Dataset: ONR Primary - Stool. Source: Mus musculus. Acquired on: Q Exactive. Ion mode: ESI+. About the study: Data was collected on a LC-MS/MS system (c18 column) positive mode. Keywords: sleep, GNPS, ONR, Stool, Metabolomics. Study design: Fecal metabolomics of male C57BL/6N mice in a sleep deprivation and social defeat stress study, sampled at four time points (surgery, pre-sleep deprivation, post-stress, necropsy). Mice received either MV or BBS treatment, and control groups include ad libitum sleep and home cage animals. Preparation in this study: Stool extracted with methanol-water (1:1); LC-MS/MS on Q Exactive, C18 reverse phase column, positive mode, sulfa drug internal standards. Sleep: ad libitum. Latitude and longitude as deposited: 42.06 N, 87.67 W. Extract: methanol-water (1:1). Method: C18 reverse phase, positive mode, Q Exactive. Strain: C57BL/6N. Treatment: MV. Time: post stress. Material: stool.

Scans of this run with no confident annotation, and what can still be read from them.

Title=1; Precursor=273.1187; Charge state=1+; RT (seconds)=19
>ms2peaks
70.0654[100] = C4H8N+
84.0808[30] = C5H10N+
98.0349[11] = C3H4N3O+
116.0704[53] = C5H10NO2+
128.0703[12] = C6H10NO2+
130.0860[13] = C6H12NO2+
158.0559[43] = C5H8N3O3+
175.1189[10] = C6H15N4O2+
210.0874[36] = C9H12N3O3+
273.1185[68] = precursor
Call: Ion formula probably C10H17N4O5+. Likely class: Carboxylic acids and derivatives.
Possible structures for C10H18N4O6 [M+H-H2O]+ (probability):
  Argininosuccinic acid, N=C(NCCCC(N)C(=O)O)NC(CC(=O)O)C(=O)O, p=0.30
  other, p=0.70

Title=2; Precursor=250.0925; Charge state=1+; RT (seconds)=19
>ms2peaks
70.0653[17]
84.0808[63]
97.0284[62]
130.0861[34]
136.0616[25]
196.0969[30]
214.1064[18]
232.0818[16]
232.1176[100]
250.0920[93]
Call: The ion is C10H12N5O3+. May be an in-source fragment.

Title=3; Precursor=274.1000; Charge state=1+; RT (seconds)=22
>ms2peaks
70.0653[40] = C4H8N+
84.0807[14] = C5H10N+
88.0391[6] = C3H6NO2+
115.0865[10] = C5H11N2O+
116.0704[12] = C5H10NO2+
159.0763[10] = C6H11N2O3+
172.0964[11] = C8H14NO3+
210.0891[8]
228.0986[13] = C9H14N3O4+
274.1028[100] = precursor
Call: Ion formula probably C10H16N3O6+.
